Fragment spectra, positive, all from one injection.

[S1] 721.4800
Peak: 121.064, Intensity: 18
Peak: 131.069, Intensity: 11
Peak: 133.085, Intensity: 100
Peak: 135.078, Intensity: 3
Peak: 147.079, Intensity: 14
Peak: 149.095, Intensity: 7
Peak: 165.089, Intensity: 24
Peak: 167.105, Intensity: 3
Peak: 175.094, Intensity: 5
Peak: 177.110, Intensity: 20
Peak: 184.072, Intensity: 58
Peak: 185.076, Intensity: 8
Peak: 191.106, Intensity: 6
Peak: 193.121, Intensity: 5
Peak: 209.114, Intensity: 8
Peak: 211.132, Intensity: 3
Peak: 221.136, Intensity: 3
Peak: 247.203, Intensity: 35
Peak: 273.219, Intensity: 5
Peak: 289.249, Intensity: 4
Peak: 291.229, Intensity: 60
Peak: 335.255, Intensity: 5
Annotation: By mass alone: 149.095 C10H13O+, 133.085 C6H13O3+, 121.064 C8H9O+. Commonly read as 133.085 (polyethylene glycol unit), though other structures fit. No confident formula. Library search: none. Observed at 15.1 min.

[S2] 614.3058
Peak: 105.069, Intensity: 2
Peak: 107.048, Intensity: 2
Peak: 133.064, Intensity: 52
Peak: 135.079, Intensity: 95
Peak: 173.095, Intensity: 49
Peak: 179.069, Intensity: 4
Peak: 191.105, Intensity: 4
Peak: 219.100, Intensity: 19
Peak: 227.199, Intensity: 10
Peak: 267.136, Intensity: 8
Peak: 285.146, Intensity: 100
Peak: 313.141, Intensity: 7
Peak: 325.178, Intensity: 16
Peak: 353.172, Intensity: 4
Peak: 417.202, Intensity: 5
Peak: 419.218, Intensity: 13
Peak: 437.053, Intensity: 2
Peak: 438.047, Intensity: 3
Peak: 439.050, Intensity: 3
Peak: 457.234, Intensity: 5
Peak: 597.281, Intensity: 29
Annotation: [M+NH4]+ of C37H40O7; a weak lead is CC(C)(c1ccc(OCC(O)COc2ccc(Cc3ccc(OCC4CO4)cc3)cc2)cc1)c1ccc(OCC2CO2)cc1 or something close to it. Confidence 0.51. Observed at 14.7 min.
Assigned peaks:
  133.064 C9H9O+
  135.079 C9H11O+
  173.095 C12H13O+
  191.105 C12H15O2+
  219.100 C13H15O3+
  227.199 C14H27O2+
  267.136 C18H19O2+
  285.146 C18H21O3+
  313.141 C19H21O4+
  325.178 C21H25O3+
  417.202 C27H29O4+
  419.218 C27H31O4+
  457.234 C30H33O4+
  597.281 C37H41O7+ (NH3 lost)

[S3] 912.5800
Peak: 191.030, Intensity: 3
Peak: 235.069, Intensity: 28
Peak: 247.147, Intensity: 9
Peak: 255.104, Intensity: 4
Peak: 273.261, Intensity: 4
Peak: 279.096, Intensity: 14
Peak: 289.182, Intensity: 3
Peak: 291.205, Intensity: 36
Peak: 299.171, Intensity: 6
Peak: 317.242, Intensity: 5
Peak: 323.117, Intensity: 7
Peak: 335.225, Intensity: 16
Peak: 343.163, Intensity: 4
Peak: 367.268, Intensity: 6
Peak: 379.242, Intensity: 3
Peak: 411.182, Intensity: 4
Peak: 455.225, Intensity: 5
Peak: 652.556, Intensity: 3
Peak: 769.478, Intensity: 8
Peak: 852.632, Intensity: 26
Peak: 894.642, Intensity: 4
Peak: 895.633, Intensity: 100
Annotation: Ion formula probably C45H86NO17+. This scan alone may not settle the call. Much of the strong signal is not assigned to this ion. Observed at 14.7 min.

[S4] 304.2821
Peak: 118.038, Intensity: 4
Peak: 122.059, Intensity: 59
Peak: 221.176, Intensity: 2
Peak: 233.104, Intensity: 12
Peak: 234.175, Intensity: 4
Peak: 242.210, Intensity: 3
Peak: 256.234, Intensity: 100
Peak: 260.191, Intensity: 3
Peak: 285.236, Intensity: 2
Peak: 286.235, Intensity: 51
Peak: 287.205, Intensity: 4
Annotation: Ion formula probably C17H38NO3+. This scan alone may not settle the call. Observed at 14.8 min.

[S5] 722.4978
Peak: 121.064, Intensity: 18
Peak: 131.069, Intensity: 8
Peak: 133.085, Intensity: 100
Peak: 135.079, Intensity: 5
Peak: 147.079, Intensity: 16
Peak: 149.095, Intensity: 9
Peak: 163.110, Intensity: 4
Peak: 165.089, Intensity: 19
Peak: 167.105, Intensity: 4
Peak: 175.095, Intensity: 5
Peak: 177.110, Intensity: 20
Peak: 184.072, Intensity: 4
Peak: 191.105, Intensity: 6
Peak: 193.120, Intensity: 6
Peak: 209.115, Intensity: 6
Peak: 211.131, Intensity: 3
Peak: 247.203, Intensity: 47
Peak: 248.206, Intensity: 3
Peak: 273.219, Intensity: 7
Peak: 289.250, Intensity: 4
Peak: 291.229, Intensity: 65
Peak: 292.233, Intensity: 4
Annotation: [M+NH4]+ of C37H68O12; a weak lead is CCCCCCCCCc1ccc(OCCOCCOCCOCCOCCOCCOCCOCCOCCOCCOCCO)cc1 or something close to it. Class: Phenol ethers. Confidence 0.53. Observed at 15.1 min.
Structure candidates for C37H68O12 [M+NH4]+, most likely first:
  CCCCCCCCCc1ccc(OCCOCCOCCOCCOCCOCCOCCOCCOCCOCCOCCO)cc1, p=0.39
  CCCCCCC(C)(C)c1ccc(OCCOCCOCCOCCOCCOCCOCCOCCOCCOCCOCCO)cc1, p=0.05
  CCC(C)CCC(CC)c1ccc(OCCOCCOCCOCCOCCOCCOCCOCCOCCOCCOCCO)cc1, p=0.05
  CCCCCC(C)(CC)c1ccc(OCCOCCOCCOCCOCCOCCOCCOCCOCCOCCOCCO)cc1, p=0.04
  not listed, p=0.47
Assigned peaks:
  121.064 C8H9O+
  131.069 C6H11O3+
  133.085 C6H13O3+
  135.079 C9H11O+
  147.079 C10H11O+
  149.095 C10H13O+
  163.110 C11H15O+
  165.089 C10H13O2+
  175.095 C8H15O4+
  177.110 C8H17O4+
  191.105 C12H15O2+
  193.120 C12H17O2+
  209.115 C12H17O3+
  247.203 C17H27O+
  273.219 C19H29O+
  289.250 C20H33O+
  291.229 C19H31O2+

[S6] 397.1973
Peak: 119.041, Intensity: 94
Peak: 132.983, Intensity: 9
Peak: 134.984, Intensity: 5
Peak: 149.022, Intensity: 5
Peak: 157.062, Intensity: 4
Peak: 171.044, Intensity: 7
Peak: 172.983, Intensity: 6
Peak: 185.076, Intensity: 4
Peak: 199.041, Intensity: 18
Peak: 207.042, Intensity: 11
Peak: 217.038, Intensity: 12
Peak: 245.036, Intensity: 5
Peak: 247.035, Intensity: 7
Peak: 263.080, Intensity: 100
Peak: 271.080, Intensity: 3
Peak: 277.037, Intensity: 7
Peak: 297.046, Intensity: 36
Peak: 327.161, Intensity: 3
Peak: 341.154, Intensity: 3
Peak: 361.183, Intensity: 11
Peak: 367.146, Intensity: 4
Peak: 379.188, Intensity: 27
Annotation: The ion is C24H29O5+. This scan alone may not settle the call. Much of the strong signal is not assigned to this ion. Observed at 14.5 min.

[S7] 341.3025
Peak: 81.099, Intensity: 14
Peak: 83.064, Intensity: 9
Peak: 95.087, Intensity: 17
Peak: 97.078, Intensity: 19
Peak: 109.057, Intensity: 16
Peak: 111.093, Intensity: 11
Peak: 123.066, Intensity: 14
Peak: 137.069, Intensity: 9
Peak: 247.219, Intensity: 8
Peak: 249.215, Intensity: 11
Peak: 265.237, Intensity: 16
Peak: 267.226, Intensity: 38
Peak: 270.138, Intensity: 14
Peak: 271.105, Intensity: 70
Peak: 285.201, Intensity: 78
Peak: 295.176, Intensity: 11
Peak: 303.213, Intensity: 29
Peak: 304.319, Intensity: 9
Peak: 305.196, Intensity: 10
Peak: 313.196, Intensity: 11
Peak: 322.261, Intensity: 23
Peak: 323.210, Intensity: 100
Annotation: The ion is C21H41O3+. This scan alone may not settle the call. Observed at 14.6 min.

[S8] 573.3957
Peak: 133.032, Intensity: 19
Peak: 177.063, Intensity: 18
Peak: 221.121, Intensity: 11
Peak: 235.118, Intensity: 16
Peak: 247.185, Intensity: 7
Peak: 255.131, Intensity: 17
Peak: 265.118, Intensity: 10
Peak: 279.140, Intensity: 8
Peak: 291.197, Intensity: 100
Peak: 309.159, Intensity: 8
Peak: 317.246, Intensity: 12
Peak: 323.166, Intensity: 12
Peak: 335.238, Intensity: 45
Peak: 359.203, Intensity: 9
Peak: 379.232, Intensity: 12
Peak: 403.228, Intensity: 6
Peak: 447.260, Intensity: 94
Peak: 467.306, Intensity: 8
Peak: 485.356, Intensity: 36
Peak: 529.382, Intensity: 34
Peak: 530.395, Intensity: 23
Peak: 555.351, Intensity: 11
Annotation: Ion formula probably C31H57O9+. This scan alone may not settle the call. Observed at 14.8 min.

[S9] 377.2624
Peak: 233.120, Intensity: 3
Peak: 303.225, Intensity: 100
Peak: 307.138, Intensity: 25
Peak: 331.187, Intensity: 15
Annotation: Ion formula probably C21H38NaO4+. This scan alone may not settle the call. Much of the strong signal is not assigned to this ion. Observed at 15.0 min.

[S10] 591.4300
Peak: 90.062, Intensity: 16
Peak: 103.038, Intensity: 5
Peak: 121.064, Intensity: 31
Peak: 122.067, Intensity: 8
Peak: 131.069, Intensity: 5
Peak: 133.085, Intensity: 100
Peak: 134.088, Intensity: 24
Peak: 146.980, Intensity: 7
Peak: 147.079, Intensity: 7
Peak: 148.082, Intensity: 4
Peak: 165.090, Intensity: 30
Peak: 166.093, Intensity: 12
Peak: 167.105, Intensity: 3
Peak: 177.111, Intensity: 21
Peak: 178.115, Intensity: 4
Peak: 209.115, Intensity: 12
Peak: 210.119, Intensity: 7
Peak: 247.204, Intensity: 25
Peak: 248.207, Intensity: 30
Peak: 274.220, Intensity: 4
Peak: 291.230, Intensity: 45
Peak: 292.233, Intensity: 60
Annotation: By mass alone: 133.085 C6H13O3+, 121.064 C8H9O+, 103.038 C4H7O3+. Commonly read as 133.085 (polyethylene glycol unit), though other structures fit. Tentative formulas, best first: C34H59N2O6+ (82% of fragment height). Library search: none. Observed at 14.9 min.

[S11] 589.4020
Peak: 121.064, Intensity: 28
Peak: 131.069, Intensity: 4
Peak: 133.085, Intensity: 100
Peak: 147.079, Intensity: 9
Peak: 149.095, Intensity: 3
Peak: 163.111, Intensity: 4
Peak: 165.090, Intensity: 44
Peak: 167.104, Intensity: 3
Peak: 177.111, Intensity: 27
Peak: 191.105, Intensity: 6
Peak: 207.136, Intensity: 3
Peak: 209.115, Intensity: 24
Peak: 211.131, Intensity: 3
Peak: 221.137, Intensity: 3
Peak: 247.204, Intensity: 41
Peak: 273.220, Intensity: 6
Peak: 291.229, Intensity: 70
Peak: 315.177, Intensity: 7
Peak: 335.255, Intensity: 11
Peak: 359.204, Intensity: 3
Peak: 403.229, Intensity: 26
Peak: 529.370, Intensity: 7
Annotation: Ion C30H57N2O9+, likely [M+NH4]+ of C30H53NO9; structure open. Confidence 0.80. Observed at 14.6 min.
Structure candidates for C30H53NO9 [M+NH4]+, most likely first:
  CCCCCCCCCc1ccc(OCCOCCOCCOCCOCCOCCOCCOC(N)=O)cc1 (in silico), p=0.11
  not listed, p=0.89
Assigned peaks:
  121.064 C8H9O+
  131.069 C6H11O3+
  133.085 C6H13O3+
  147.079 C10H11O+
  163.111 C11H15O+
  165.090 C10H13O2+
  177.111 C8H17O4+
  191.105 C12H15O2+
  209.115 C12H17O3+
  247.204 C17H27O+
  273.220 C19H29O+
  291.229 C19H31O2+
  315.177 C16H27O6+
  335.255 C21H35O3+
  403.229 C20H35O8+
  529.370 C29H53O8+ (CH4N2O lost)

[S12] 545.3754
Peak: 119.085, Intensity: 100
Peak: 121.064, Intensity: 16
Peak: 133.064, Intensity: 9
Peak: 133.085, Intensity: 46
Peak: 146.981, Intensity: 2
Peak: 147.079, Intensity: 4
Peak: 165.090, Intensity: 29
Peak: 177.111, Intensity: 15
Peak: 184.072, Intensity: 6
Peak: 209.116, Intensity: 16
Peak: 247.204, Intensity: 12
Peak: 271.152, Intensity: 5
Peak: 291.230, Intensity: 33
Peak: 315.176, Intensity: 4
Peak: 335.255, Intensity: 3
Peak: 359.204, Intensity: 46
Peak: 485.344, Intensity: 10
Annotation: Ion C28H53N2O8+, likely [M+NH4]+ of C28H49NO8; structure open. Confidence 0.90. Observed at 14.9 min.
Structure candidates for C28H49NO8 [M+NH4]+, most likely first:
  CCCCCCCCCc1ccc(OCCOCCOCCOCCOCCOCCOC(N)=O)cc1 (in silico), p=0.16
  not listed, p=0.84
Assigned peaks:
  119.085 C9H11+
  121.064 C8H9O+
  133.064 C9H9O+
  147.079 C10H11O+
  165.090 C10H13O2+
  209.116 C12H17O3+
  247.204 C17H27O+
  271.152 C14H23O5+
  291.230 C19H31O2+
  359.204 C18H31O7+
  485.344 C27H49O7+ (CH4N2O lost)

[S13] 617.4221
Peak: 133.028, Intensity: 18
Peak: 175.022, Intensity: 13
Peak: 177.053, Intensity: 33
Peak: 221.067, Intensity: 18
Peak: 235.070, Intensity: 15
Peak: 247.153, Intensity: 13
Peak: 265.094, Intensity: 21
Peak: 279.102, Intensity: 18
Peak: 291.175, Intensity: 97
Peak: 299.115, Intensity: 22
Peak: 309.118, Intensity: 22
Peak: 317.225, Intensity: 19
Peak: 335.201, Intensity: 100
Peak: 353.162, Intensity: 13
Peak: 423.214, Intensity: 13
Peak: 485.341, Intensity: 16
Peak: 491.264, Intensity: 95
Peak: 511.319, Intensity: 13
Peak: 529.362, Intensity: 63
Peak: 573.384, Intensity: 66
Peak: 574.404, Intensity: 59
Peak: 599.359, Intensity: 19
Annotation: Ion formula probably C34H57N4O6+. Confidence 0.55. Observed at 14.6 min.
Assigned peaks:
  133.028 C8H5O2+
  175.022 C6H7O6+
  177.053 C10H9O3+
  221.067 C11H11NO4+•
  235.070 C11H11N2O4+
  247.153 C13H19N4O+
  265.094 C16H13N2O2+
  279.102 C21H13N+•
  299.115 C20H15N2O+
  309.118 C13H17N4O5+
  317.225 C24H29+
  485.341 C25H47N3O6+•
  573.384 C33H53N2O6+ (CH4N2 lost)

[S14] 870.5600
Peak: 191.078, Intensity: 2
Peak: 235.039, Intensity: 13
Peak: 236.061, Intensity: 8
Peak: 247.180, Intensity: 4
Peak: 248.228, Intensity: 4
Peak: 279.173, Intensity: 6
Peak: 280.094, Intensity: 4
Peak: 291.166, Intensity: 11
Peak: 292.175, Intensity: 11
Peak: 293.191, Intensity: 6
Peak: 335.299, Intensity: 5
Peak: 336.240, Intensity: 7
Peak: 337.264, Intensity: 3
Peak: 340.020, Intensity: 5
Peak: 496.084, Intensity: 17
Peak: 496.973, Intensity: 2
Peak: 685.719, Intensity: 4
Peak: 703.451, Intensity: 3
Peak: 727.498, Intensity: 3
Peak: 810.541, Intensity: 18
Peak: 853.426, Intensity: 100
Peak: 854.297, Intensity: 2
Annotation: Ion formula probably C43H82NO16+. The selected precursor is its M+2 isotope peak. Observed at 15.0 min.

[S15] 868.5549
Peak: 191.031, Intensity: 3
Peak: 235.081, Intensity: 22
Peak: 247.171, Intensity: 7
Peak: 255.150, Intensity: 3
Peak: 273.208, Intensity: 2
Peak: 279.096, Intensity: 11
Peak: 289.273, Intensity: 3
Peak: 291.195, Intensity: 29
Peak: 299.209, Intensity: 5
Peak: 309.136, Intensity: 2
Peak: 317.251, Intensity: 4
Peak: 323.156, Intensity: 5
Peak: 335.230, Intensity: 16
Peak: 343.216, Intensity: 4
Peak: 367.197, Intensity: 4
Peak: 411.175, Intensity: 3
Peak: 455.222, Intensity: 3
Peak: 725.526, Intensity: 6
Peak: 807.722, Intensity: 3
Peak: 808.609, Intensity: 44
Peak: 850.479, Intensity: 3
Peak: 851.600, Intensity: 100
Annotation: The ion is C43H82NO16+. This scan alone may not settle the call. Much of the strong signal is not assigned to this ion. Observed at 14.9 min.

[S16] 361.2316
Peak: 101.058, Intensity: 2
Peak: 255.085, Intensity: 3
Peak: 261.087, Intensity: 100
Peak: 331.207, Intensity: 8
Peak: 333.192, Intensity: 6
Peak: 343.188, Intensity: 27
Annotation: Ion formula probably C20H34NaO4+. Another ion of the same compound would help confirm this. Much of the strong signal is not assigned to this ion. Observed at 14.8 min.

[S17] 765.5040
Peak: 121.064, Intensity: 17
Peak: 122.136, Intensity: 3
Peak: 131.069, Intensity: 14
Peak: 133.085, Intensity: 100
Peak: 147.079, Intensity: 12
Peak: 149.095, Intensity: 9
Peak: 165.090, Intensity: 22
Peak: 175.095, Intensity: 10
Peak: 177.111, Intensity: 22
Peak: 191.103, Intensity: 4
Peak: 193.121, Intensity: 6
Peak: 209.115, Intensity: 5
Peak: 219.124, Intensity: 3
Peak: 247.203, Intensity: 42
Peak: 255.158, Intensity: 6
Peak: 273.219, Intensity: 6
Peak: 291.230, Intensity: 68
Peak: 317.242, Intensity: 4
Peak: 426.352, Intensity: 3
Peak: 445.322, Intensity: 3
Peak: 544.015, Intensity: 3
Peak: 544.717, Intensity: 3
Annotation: Ion formula probably C38H73N2O13+. Confidence 0.56. Observed at 14.8 min.
Assigned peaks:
  121.064 C8H9O+
  131.069 C6H11O3+
  133.085 C6H13O3+
  147.079 C10H11O+
  149.095 C10H13O+
  165.090 C10H13O2+
  175.095 C8H15O4+
  177.111 C8H17O4+
  193.121 C12H17O2+
  209.115 C12H17O3+
  247.203 C17H27O+
  255.158 C14H23O4+
  273.219 C19H29O+
  291.230 C19H31O2+
  317.242 C16H33N2O4+

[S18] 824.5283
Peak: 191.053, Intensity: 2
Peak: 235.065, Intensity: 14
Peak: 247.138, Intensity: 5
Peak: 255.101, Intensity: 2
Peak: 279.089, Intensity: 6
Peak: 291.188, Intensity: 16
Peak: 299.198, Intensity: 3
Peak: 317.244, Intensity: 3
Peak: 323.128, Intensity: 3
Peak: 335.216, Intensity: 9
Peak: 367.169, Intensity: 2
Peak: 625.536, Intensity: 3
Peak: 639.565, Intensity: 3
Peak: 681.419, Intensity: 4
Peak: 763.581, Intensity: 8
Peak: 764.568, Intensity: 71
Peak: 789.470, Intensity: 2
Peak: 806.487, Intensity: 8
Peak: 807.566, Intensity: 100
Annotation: The ion is C41H78NO15+. This scan alone may not settle the call. Much of the strong signal is not assigned to this ion. Observed at 14.9 min.

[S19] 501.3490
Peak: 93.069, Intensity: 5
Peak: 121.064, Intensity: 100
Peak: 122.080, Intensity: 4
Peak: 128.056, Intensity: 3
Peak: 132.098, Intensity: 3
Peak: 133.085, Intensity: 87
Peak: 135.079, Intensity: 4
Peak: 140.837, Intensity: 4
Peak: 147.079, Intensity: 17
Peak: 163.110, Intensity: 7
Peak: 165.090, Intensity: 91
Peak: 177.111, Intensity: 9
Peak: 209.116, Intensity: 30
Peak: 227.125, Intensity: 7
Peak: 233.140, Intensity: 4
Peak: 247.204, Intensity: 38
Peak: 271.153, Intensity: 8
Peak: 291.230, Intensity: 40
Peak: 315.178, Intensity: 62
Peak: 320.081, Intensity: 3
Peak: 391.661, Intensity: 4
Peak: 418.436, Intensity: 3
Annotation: By mass alone: 133.085 C6H13O3+, 121.064 C8H9O+. Commonly read as 133.085 (polyethylene glycol unit), though other structures fit. No confident formula. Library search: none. Observed at 15.2 min.

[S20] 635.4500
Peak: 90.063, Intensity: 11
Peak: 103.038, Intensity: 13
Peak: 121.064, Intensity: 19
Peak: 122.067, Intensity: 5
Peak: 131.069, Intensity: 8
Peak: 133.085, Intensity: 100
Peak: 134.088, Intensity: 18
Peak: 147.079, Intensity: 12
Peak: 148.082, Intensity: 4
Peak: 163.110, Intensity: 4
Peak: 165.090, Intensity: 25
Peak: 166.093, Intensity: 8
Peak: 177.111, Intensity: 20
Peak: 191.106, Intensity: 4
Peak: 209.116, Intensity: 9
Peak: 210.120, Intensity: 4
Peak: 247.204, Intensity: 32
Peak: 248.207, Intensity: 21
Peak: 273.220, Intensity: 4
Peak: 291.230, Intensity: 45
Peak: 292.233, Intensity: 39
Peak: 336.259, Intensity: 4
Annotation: By mass alone: 133.085 C6H13O3+, 131.069 C6H11O3+, 121.064 C8H9O+, 103.038 C4H7O3+. Commonly read as 133.085 (polyethylene glycol unit), though other structures fit. No confident formula. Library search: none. Observed at 14.8 min.

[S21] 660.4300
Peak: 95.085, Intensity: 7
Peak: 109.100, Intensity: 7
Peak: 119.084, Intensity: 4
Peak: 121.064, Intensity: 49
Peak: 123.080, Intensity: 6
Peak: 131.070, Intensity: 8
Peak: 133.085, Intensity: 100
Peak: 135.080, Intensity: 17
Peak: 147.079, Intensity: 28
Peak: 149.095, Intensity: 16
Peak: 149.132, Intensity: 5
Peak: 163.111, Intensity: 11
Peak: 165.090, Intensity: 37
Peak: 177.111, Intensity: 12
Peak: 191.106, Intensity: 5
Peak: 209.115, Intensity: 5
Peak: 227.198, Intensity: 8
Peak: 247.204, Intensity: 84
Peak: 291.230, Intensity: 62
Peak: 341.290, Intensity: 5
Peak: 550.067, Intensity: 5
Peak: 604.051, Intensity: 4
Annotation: By mass alone: 163.111 C11H15O+, 149.095 C10H13O+, 135.080 C9H11O+, 133.085 C6H13O3+, 131.070 C6H11O3+, 123.080 C8H11O+, 121.064 C8H9O+, 109.100 C8H13+, 95.085 C7H11+. Commonly read as 133.085 (polyethylene glycol unit), though other structures fit. No confident formula. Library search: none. Observed at 14.6 min.

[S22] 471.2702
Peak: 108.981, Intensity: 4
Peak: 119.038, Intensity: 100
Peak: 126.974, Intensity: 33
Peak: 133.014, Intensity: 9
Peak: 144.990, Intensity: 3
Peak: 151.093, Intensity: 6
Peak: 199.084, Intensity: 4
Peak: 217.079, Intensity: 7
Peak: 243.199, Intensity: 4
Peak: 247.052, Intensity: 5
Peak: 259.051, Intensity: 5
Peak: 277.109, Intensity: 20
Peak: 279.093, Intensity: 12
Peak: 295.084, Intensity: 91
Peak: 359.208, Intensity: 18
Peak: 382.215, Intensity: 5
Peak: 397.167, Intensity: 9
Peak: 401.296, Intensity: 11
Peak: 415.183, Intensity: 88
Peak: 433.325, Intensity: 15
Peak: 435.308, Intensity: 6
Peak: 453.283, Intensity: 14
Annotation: Ion formula probably C28H39O6+. This scan alone may not settle the call. Much of the strong signal is not assigned to this ion. Observed at 14.9 min.

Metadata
Organism or sample type: Homo sapiens
Acquired on: LTQ Orbitrap Velos
Preparation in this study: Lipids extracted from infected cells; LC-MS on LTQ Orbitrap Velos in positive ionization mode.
This injection: dose: MOI 5; material: cells; treatment: icSARS-CoV infection; method: lipidomics, positive ionization, LTQ Orbitrap Velos; strain: 2B4; time: 60 h post-infection
Project: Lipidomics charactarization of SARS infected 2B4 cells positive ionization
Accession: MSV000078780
